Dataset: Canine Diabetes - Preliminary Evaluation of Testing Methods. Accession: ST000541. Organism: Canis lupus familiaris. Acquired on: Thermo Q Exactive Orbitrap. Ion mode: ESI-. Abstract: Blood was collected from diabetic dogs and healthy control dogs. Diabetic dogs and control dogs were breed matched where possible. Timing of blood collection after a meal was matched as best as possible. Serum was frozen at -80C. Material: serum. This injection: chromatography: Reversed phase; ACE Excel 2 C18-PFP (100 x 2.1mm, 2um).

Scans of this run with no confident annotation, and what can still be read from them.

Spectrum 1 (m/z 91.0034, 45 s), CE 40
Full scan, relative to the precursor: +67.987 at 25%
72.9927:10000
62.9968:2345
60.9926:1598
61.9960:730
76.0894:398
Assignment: Losses from the precursor: H2O to 72.9927, CH2O to 60.9926.

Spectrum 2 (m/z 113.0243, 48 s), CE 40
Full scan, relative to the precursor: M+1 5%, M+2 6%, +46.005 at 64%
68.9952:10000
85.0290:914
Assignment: Ion C5H5O3-, likely [M-H]- of C5H6O3; structure open. Much of the strong signal is not assigned to this ion.

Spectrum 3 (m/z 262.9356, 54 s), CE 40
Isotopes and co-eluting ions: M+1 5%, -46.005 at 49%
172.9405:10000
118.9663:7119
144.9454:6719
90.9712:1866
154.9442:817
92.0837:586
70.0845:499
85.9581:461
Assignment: Reads as inorganic or metal-containing ion. (p = 0.80)
